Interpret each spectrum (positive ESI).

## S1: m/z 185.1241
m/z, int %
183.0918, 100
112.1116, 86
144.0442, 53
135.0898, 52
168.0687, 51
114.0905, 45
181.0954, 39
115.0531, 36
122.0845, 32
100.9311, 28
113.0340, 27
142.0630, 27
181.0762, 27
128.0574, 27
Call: Low-mass fragments fit 112.1116 C7H14N+. Observed at 3.6 min.

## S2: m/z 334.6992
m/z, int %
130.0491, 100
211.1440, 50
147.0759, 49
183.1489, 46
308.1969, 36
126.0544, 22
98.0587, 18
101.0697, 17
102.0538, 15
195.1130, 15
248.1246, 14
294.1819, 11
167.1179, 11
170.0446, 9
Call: Low-mass fragments fit 102.0538 C4H8NO2+, 101.0697 C4H9N2O+. Observed at 4.7 min.

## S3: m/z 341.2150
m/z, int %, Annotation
169.1333, 100, C9H17N2O+
226.1184, 81, C10H16N3O3+
285.1775, 49, C14H25N2O4+ loss of C2H4N2
197.1280, 40, C10H17N2O2+
129.1016, 36, C6H13N2O+
258.1448, 34, 
115.0856, 26, C5H11N2O+
198.1239, 26, 
275.1712, 25, 
341.2185, 23, C16H29N4O4+ (precursor)
257.1605, 21, 
183.1494, 21, C10H19N2O+
147.1123, 19, C6H15N2O2+
337.1866, 19, 
Call: Likely formula C16H28N4O4 ([M+H]+, ion C16H29N4O4+). This scan alone may not settle the call. Estimated probability 0.83. Observed at 3.7 min.
Possible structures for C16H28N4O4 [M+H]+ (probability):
- Pro-Lys-Pro, NCCCCC(NC(=O)C1CCCN1)C(=O)N1CCCC1C(=O)O: 0.36
- prolylprolyllysine, NCCCCC(NC(=O)C1CCCN1C(=O)C1CCCN1)C(=O)O: 0.04
- something else: 0.60

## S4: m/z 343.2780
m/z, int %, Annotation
140.1430, 100, C9H18N+
116.0695, 61, C5H10NO2+
183.1488, 56, C10H19N2O+
110.0703, 49, C5H8N3+
229.1548, 39, 
221.1515, 38, 
120.0789, 36, 
162.1021, 29, C9H12N3+
129.1011, 22, C6H13N2O+
197.1643, 20, C11H21N2O+
343.2809, 20, C16H35N6O2+ (precursor)
136.0753, 19, C8H10NO+
334.2339, 18, 
118.0858, 18, C5H12NO2+
Call: Likely formula C16H34N6O2 ([M+H]+, ion C16H35N6O2+). Estimated probability 0.73. Observed at 4.9 min.

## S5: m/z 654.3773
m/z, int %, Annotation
427.2547, 100, 
428.2579, 21, 
200.1393, 14, C9H18N3O2+
330.2023, 12, 
211.1441, 10, C11H19N2O2+
183.1493, 8, C10H19N2O+
228.1341, 7, C10H18N3O3+
308.1972, 7, 
325.1872, 5, 
126.0542, 4, C6H8NO2+
195.1127, 4, 
429.2598, 3, 
233.1496, 3, 
654.3802, 3, C30H52N7O9+ (precursor)
Call: [M+H]+ of C30H51N7O9; a weak lead is CCC(C)C(NC(=O)C(N)CC(N)=O)C(=O)N1CCCC1C(=O)N1CCCC1C(=O)NC(CC(C)C)C(=O)NC(C(=O)O)C(C)O or something close to it. Class: Polypeptides. Estimated probability 0.52. Observed at 4.8 min.
Possible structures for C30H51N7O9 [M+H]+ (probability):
- CCC(C)C(NC(=O)C(N)CC(N)=O)C(=O)N1CCCC1C(=O)N1CCCC1C(=O)NC(CC(C)C)C(=O)NC(C(=O)O)C(C)O: 0.37
- CC(C)CC(NC(=O)C1CCCN1C(=O)C1CCCN1C(=O)C(CC(C)C)NC(=O)C(N)CC(N)=O)C(=O)NC(C(=O)O)C(C)O: 0.06
- something else: 0.57

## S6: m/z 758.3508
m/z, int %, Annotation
758.3549, 100, C32H52N7O14+ (precursor)
157.0971, 98, C7H13N2O2+
185.0920, 78, C8H13N2O3+
411.1865, 44, 
524.2706, 40, 
227.1026, 33, 
574.2709, 22, 
282.1447, 21, 
671.3232, 16, C29H47N6O12+ loss of C3H5NO2
324.1560, 16, 
340.1874, 12, 
199.1079, 11, C9H15N2O3+
496.2732, 11, 
525.2754, 11, 
Call: Ion formula probably C32H52N7O14+. Estimated probability 0.68. Observed at 3.9 min.

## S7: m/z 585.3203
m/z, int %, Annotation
585.3235, 100, C26H45N6O9+ (precursor)
226.1185, 79, C10H16N3O3+
486.2553, 37, C21H36N5O8+ loss of C5H9NO
101.0697, 31, C4H9N2O+
197.1283, 25, C10H17N2O2+
339.2021, 19, 
325.1871, 19, 
198.1241, 19, 
169.1332, 17, C9H17N2O+
472.2401, 15, 
115.0856, 15, C5H11N2O+
148.0600, 14, 
438.2706, 11, 
371.1924, 8, C16H27N4O6+
Call: [M+H]+ of C26H44N6O9; a weak lead is CC(C)CC(NC(=O)C(CCC(N)=O)NC(=O)C1CCCN1C(=O)C(N)C(C)C)C(=O)NC(CCC(=O)O)C(=O)O or something close to it. Class: Polypeptides. Estimated probability 0.52. Observed at 4.0 min.
Possible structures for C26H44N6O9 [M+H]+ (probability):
- CC(C)CC(NC(=O)C(CCC(N)=O)NC(=O)C1CCCN1C(=O)C(N)C(C)C)C(=O)NC(CCC(=O)O)C(=O)O: 0.22
- CCC(C)C(NC(=O)C(CCC(N)=O)NC(=O)C1CCCN1C(=O)C(N)C(C)C)C(=O)NC(CCC(=O)O)C(=O)O (in silico): 0.04
- something else: 0.74

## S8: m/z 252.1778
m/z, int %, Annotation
193.1335, 100, C11H17N2O+ loss of CH5N3
151.0858, 33, C8H11N2O+
150.0778, 16, 
194.1369, 11, 
121.0749, 9, C7H9N2+
149.0705, 9, C8H9N2O+
122.0823, 9, 
177.1021, 6, C10H13N2O+ loss of C2H9N3
123.0541, 5, C6H7N2O+
252.1812, 5, C12H22N5O+ (precursor)
123.0904, 4, C7H11N2+
191.1183, 3, 
120.0794, 2, 
95.0587, 2, 
Call: Ion formula probably C12H22N5O+. This scan alone may not settle the call. Estimated probability 0.59. Observed at 3.7 min.
Possible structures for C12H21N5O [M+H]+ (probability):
- CC(C)C1C(=O)C(CCCNC(=N)N)=NC=C1N: 0.12
- CCC(C)c1ncc(CCCNC(=N)N)[nH]c1=O (in silico): 0.05
- Arglecin, CC(C)Cc1ncc(CCCNC(=N)N)[nH]c1=O: 0.04
- something else: 0.79

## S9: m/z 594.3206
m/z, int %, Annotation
337.2236, 100, 
594.3240, 97, C27H44N7O8+ (precursor)
155.0811, 95, C7H11N2O2+
230.1137, 73, 
365.2185, 66, 
183.1492, 57, C10H19N2O+
252.1343, 40, 
240.1702, 18, C12H22N3O2+
338.2262, 18, 
331.1616, 16, 
366.2217, 13, 
127.0856, 10, C6H11N2O+
156.0838, 8, 
213.0871, 8, 
Call: [M+H]+ of C27H43N7O8; a weak lead is CCC(C)C(NC(=O)C1CCCN1C(=O)CNC(=O)C1CCCN1)C(=O)N1CCCC1C(=O)NC(CC(N)=O)C(=O)O or something close to it. Estimated probability 0.68. Observed at 4.0 min.
Possible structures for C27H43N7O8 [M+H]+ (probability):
- CCC(C)C(NC(=O)C1CCCN1C(=O)CNC(=O)C1CCCN1)C(=O)N1CCCC1C(=O)NC(CC(N)=O)C(=O)O: 0.68
- CC(C)CC(NC(=O)C1CCCN1C(=O)CNC(=O)C1CCCN1)C(=O)N1CCCC1C(=O)NC(CC(N)=O)C(=O)O (in silico): 0.04
- something else: 0.28

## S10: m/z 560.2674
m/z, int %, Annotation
245.1133, 100, 
169.0971, 37, C8H13N2O2+
560.2711, 28, C27H38N5O8+ (precursor)
141.1015, 25, C7H13N2O+
120.0798, 20, 
392.1808, 13, 
246.1165, 11, 
316.1655, 10, 
217.1337, 6, C13H17N2O+
372.2378, 4, 
489.2351, 3, 
230.1142, 3, 
170.1009, 3, 
183.1490, 3, 
Call: Likely CC(N)C(=O)N1CCCC1C(=O)NC(Cc1ccccc1)C(=O)N1CCCC1C(=O)NC(CCC(=O)O)C(=O)O or a close isomer (C27H37N5O8, [M+H]+). Class: Polypeptides. Estimated probability 0.77. Observed at 4.4 min.
Possible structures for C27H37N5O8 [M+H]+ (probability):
- CC(N)C(=O)N1CCCC1C(=O)NC(Cc1ccccc1)C(=O)N1CCCC1C(=O)NC(CCC(=O)O)C(=O)O: 0.77
- something else: 0.23

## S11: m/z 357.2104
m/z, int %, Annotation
226.1185, 100, C10H16N3O3+
129.1014, 79, C6H13N2O+
148.0599, 69, C5H10NO4+
102.0538, 37, C4H8NO2+
130.0489, 30, C5H8NO3+
115.0854, 22, C5H11N2O+
247.1286, 20, 
339.2032, 15, C16H27N4O4+ loss of H2O
263.1391, 14, C14H19N2O3+ loss of C2H10N2O2
261.1439, 14, C11H21N2O5+ loss of C5H8N2
228.1705, 13, C11H22N3O2+
227.1449, 13, 
198.1237, 12, C9H16N3O2+
342.2500, 11, 
Call: Likely formula C16H28N4O5 ([M+H]+, ion C16H29N4O5+). This scan alone may not settle the call. Estimated probability 0.81. Observed at 4.0 min.
Possible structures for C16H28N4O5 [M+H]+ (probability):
- Pro-Gln-Ile, CCC(C)C(NC(=O)C(CCC(N)=O)NC(=O)C1CCCN1)C(=O)O: 0.14
- something else: 0.86

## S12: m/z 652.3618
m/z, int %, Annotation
640.8389, 100, 
314.1709, 74, 
641.3400, 59, 
227.1390, 54, 
652.3654, 26, C30H50N7O9+ (precursor)
217.1184, 24, 
641.8422, 23, 
618.8441, 21, 
298.1760, 19, 
199.1441, 16, C10H19N2O2+
101.0696, 16, C4H9N2O+
133.0599, 14, C4H9N2O3+
619.3443, 13, 
339.2023, 13, 
Call: Ion formula probably C30H50N7O9+. Estimated probability 0.55. Observed at 3.8 min.

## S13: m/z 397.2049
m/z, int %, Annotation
229.1547, 100, 
183.1492, 68, C10H19N2O+
266.1137, 48, 
351.2027, 29, C17H27N4O4+ loss of CH2O2
139.0862, 23, C7H11N2O+
215.1391, 23, C10H19N2O3+
169.0605, 18, C7H9N2O3+
141.0653, 16, C6H9N2O2+
129.1017, 16, C6H13N2O+
286.1755, 15, C13H24N3O4+
183.1136, 14, 
120.0799, 13, 
183.0760, 13, C8H11N2O3+
127.0857, 13, C6H11N2O+
Call: Likely formula C18H28N4O6 ([M+H]+, ion C18H29N4O6+). Class: Polypeptides. Estimated probability 0.89. Observed at 4.3 min.
Possible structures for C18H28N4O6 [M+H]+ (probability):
- CCC(C)C(NC(=O)C1CCCN1C(=O)CNC(=O)C1CCC(=O)N1)C(=O)O (in silico): 0.18
- CC(C)CC(NC(=O)C1CCCN1C(=O)CNC(=O)C1CCC(=O)N1)C(=O)O (in silico): 0.05
- something else: 0.77

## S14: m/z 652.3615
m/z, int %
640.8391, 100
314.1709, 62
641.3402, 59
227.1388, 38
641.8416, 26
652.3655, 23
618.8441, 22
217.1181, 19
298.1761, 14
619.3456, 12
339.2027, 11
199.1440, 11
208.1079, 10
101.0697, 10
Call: Ion formula probably C30H50N7O9+. Much of the strong signal is not assigned to this ion. Observed at 3.9 min.

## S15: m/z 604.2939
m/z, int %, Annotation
604.2976, 100, C29H42N5O9+ (precursor)
261.1235, 78, 
489.2346, 63, C24H33N4O7+
227.1027, 60, 
326.1712, 58, 
136.0751, 54, C8H10NO+
233.1286, 52, 
169.1337, 49, C9H17N2O+
197.1284, 42, C10H17N2O2+
360.1917, 32, 
116.0697, 24, C5H10NO2+
441.2343, 19, 
490.2371, 14, 
245.1135, 14, 
Call: Likely beta-casochemotide-1, CC(C)C(NC(=O)C1CCCN1C(=O)C(N)Cc1ccc(O)cc1)C(=O)NC(CCC(=O)O)C(=O)N1CCCC1C(=O)O or a close isomer (C29H41N5O9, [M+H]+). Class: Polypeptides. Estimated probability 0.74. Observed at 4.1 min.
Possible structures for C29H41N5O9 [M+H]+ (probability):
- beta-casochemotide-1, CC(C)C(NC(=O)C1CCCN1C(=O)C(N)Cc1ccc(O)cc1)C(=O)NC(CCC(=O)O)C(=O)N1CCCC1C(=O)O: 0.74
- something else: 0.26

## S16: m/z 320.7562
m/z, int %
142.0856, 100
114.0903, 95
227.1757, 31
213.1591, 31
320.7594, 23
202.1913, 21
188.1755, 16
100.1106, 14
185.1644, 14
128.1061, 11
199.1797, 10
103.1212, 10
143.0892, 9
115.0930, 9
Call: Low-mass fragments fit 103.1212 C5H15N2+, 100.1106 C6H14N+. Observed at 5.0 min.

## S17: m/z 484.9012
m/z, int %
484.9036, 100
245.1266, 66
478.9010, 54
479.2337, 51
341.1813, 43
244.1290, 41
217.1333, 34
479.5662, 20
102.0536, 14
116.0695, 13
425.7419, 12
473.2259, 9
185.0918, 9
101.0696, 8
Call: Low-mass fragments fit 116.0695 C5H10NO2+, 102.0536 C4H8NO2+, 101.0696 C4H9N2O+. Observed at 4.0 min.

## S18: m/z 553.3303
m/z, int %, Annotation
244.1290, 100, 
553.3337, 29, C26H45N6O7+ (precursor)
211.1439, 22, C11H19N2O2+
147.0757, 17, C5H11N2O3+
183.1490, 12, C10H19N2O+
245.1321, 11, 
310.2124, 5, 
227.1026, 4, 
343.1976, 4, 
130.0491, 3, 
169.1336, 3, 
197.1284, 2, 
212.1472, 2, 
440.2503, 2, 
Call: [M+H]+ of C26H44N6O7; a weak lead is CC(C)CC(N)C(=O)N1CCCC1C(=O)NC(C(=O)N1CCCC1C(=O)NC(CCC(N)=O)C(=O)O)C(C)C or something close to it. Estimated probability 0.54. Observed at 4.2 min.
Possible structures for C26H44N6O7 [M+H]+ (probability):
- CC(C)CC(N)C(=O)N1CCCC1C(=O)NC(C(=O)N1CCCC1C(=O)NC(CCC(N)=O)C(=O)O)C(C)C: 0.54
- CCC(C)C(N)C(=O)N1CCCC1C(=O)NC(C(=O)N1CCCC1C(=O)NC(CCC(N)=O)C(=O)O)C(C)C (in silico): 0.07
- something else: 0.39

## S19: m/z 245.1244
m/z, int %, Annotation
154.0730, 100, 
120.0798, 81, 
103.0531, 19, C8H7+
98.0588, 15, C5H8NO+
153.0654, 14, C7H9N2O2+ loss of C7H8
172.1122, 13, C12H14N+ loss of C2H3NO2
245.1283, 11, C14H17N2O2+ (precursor)
155.0762, 8, 
121.0829, 8, 
217.1335, 7, C13H17N2O+ loss of CO
112.0258, 5, 
125.0705, 4, C6H9N2O+
137.0704, 4, C7H9N2O+
126.0775, 4, 
Call: Likely cyclo(L-Phe-D-Pro), O=C1NC(Cc2ccccc2)C(=O)N2CCCC12 or a close isomer (C14H16N2O2, [M+H]+). Class: Carboxylic acids and derivatives. Estimated probability 0.84. Observed at 4.6 min.
Possible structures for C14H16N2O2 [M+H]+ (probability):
- cyclo(L-Phe-D-Pro), O=C1NC(Cc2ccccc2)C(=O)N2CCCC12: 0.84
- something else: 0.16

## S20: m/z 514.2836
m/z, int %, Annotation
415.2187, 100, C18H31N4O7+ loss of C5H9NO
514.2869, 100, C23H40N5O8+ (precursor)
213.1232, 84, C10H17N2O3+
284.1242, 69, C12H18N3O5+
155.0809, 57, C7H11N2O2+
197.1284, 35, C10H17N2O2+
169.1336, 28, C9H17N2O+
243.1339, 25, 
383.1926, 22, 
187.0712, 21, C7H11N2O4+
416.2213, 19, 
214.1266, 16, 
199.1438, 15, C10H19N2O2+
256.1295, 14, 
Call: Likely formula C23H39N5O8 ([M+H]+, ion C23H40N5O8+). Estimated probability 0.76. Observed at 4.1 min.

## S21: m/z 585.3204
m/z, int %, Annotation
585.3234, 100, C26H45N6O9+ (precursor)
226.1185, 72, C10H16N3O3+
486.2555, 39, C21H36N5O8+ loss of C5H9NO
101.0698, 29, C4H9N2O+
197.1285, 24, C10H17N2O2+
325.1872, 20, 
339.2024, 18, 
198.1244, 17, 
169.1335, 16, C9H17N2O+
148.0597, 14, 
115.0858, 12, C5H11N2O+
438.2705, 12, 
472.2399, 10, 
371.1922, 10, C16H27N4O6+
Call: [M+H]+ of C26H44N6O9; a weak lead is CC(C)CC(NC(=O)C(CCC(N)=O)NC(=O)C1CCCN1C(=O)C(N)C(C)C)C(=O)NC(CCC(=O)O)C(=O)O or something close to it. Estimated probability 0.52. Observed at 4.0 min.
Possible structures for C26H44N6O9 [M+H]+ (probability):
- CC(C)CC(NC(=O)C(CCC(N)=O)NC(=O)C1CCCN1C(=O)C(N)C(C)C)C(=O)NC(CCC(=O)O)C(=O)O: 0.22
- CCC(C)C(NC(=O)C(CCC(N)=O)NC(=O)C1CCCN1C(=O)C(N)C(C)C)C(=O)NC(CCC(=O)O)C(=O)O (in silico): 0.04
- something else: 0.74

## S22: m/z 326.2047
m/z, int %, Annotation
229.1543, 100, C11H21N2O3+ loss of C5H7NO
114.0903, 73, C6H12NO+
98.0588, 72, C5H8NO+
116.0701, 51, C5H10NO2+
120.0785, 46, 
126.0548, 40, C6H8NO2+
142.0847, 39, C7H12NO2+
120.0650, 35, C4H10NO3+
200.1383, 34, C9H18N3O2+
201.1229, 33, C9H17N2O3+
215.1391, 32, C10H19N2O3+
169.1357, 32, 
155.1165, 31, C8H15N2O+
260.0854, 31, 
Call: Likely formula C16H27N3O4 ([M+H]+, ion C16H28N3O4+). This scan alone may not settle the call. Estimated probability 0.74. Observed at 5.1 min.

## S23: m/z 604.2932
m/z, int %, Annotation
604.2966, 100, C29H42N5O9+ (precursor)
261.1234, 84, 
489.2342, 71, C24H33N4O7+
227.1027, 66, 
326.1710, 66, 
233.1283, 58, 
136.0750, 55, C8H10NO+
169.1336, 54, C9H17N2O+
197.1282, 50, C10H17N2O2+
360.1918, 33, 
116.0696, 31, C5H10NO2+
441.2346, 23, 
490.2375, 17, 
245.1133, 14, 
Call: Likely beta-casochemotide-1, CC(C)C(NC(=O)C1CCCN1C(=O)C(N)Cc1ccc(O)cc1)C(=O)NC(CCC(=O)O)C(=O)N1CCCC1C(=O)O or a close isomer (C29H41N5O9, [M+H]+). Class: Polypeptides. Estimated probability 0.74. Observed at 4.2 min.
Possible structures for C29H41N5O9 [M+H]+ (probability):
- beta-casochemotide-1, CC(C)C(NC(=O)C1CCCN1C(=O)C(N)Cc1ccc(O)cc1)C(=O)NC(CCC(=O)O)C(=O)N1CCCC1C(=O)O: 0.74
- something else: 0.26

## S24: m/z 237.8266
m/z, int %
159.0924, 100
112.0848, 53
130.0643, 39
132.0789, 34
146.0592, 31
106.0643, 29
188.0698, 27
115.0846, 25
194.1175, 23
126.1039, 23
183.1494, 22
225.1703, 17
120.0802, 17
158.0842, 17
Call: No confident match or formula. Observed at 4.7 min.

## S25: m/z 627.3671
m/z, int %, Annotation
627.3699, 100, C29H51N6O9+ (precursor)
217.1180, 88, 
411.2599, 66, 
197.1284, 48, C10H17N2O2+
312.1918, 44, 
318.1662, 39, 
211.1441, 29, C11H19N2O2+
329.1812, 25, 
169.1338, 25, C9H17N2O+
183.1492, 25, C10H19N2O+
310.2124, 18, 
173.1281, 16, C8H17N2O2+
529.2991, 15, 
294.1808, 14, 
Call: [M+H]+ of C29H50N6O9; a weak lead is CCC(C)C(NC(=O)C1CCCN1C(=O)C(N)C(C)C)C(=O)NC(C(=O)N1CCCC1C(=O)NC(C(=O)O)C(C)O)C(C)O or something close to it. Class: Polypeptides. Estimated probability 0.52. Observed at 4.1 min.
Possible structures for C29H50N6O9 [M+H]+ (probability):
- CCC(C)C(NC(=O)C1CCCN1C(=O)C(N)C(C)C)C(=O)NC(C(=O)N1CCCC1C(=O)NC(C(=O)O)C(C)O)C(C)O: 0.26
- CC(C)CC(NC(=O)C1CCCN1C(=O)C(N)C(C)C)C(=O)NC(C(=O)N1CCCC1C(=O)NC(C(=O)O)C(C)O)C(C)O (in silico): 0.06
- something else: 0.68

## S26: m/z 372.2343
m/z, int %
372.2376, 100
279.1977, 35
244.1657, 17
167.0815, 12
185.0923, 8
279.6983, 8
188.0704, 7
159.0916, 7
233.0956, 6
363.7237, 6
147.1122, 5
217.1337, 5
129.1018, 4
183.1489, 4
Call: Unassigned. Observed at 4.6 min.

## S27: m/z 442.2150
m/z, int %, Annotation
442.2178, 100, C20H32N3O8+ (precursor)
344.1825, 27, C15H26N3O6+ loss of C5H6O2
203.1027, 26, C8H15N2O4+
116.0699, 20, C5H10NO2+
213.1236, 15, 
231.0977, 14, 
244.1296, 11, 
436.2124, 10, 
197.1283, 9, C10H17N2O2+
245.0776, 8, C9H13N2O6+
102.0540, 7, C4H8NO2+
185.0917, 7, C8H13N2O3+
211.1446, 7, 
326.1725, 7, C15H24N3O5+
Call: Ion formula probably C20H32N3O8+. Another ion of the same compound would help confirm this. Estimated probability 0.52. Observed at 4.1 min.

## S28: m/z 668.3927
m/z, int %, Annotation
668.3961, 100, C31H54N7O9+ (precursor)
555.3130, 90, 
211.1440, 51, C11H19N2O2+
183.1492, 41, C10H19N2O+
556.3160, 24, 
458.2607, 24, 
308.1969, 22, 
248.1240, 21, 
126.0543, 12, C6H8NO2+
421.2808, 11, 
409.2448, 9, 
522.3284, 8, C26H44N5O6+
98.0587, 8, C5H8NO+
312.1916, 8, 
Call: [M+H]+ of C31H53N7O9; a weak lead is CCC(C)C(N)C(=O)N1CCCC1C(=O)N1CCCC1C(=O)NC(CC(C)C)C(=O)NC(C(=O)NC(CCC(N)=O)C(=O)O)C(C)O or something close to it. Class: Polypeptides. Estimated probability 0.52. Observed at 4.6 min.
Possible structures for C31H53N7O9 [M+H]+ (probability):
- CCC(C)C(N)C(=O)N1CCCC1C(=O)N1CCCC1C(=O)NC(CC(C)C)C(=O)NC(C(=O)NC(CCC(N)=O)C(=O)O)C(C)O: 0.37
- CCC(C)C(N)C(=O)N1CCCC1C(=O)N1CCCC1C(=O)NC(C(=O)NC(C(=O)NC(CCC(N)=O)C(=O)O)C(C)O)C(C)CC (in silico): 0.03
- something else: 0.60

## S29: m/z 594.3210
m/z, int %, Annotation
594.3240, 100, C27H44N7O8+ (precursor)
337.2234, 92, 
155.0809, 82, C7H11N2O2+
230.1135, 72, 
365.2180, 69, 
183.1491, 52, C10H19N2O+
252.1343, 37, 
338.2266, 16, 
583.8178, 15, 
240.1707, 15, 
366.2211, 12, 
584.3190, 9, 
231.1163, 8, 
227.1393, 7, 
Call: [M+H]+ of C27H43N7O8; a weak lead is CCC(C)C(NC(=O)C1CCCN1C(=O)CNC(=O)C1CCCN1)C(=O)N1CCCC1C(=O)NC(CC(N)=O)C(=O)O or something close to it. Estimated probability 0.68. Observed at 4.1 min.
Possible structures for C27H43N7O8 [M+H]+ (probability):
- CCC(C)C(NC(=O)C1CCCN1C(=O)CNC(=O)C1CCCN1)C(=O)N1CCCC1C(=O)NC(CC(N)=O)C(=O)O: 0.68
- CC(C)CC(NC(=O)C1CCCN1C(=O)CNC(=O)C1CCCN1)C(=O)N1CCCC1C(=O)NC(CC(N)=O)C(=O)O (in silico): 0.04
- something else: 0.28

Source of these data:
Organism: Photorhabdus or Xenorhabdus
MS platform: impact
Preparation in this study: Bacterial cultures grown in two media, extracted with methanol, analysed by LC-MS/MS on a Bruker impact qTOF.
Extract: methanol
Material: bacterial culture extract
Method: Bruker impact qTOF LC-MS/MS
Dataset: PhotoXeno Thai screen
MassIVE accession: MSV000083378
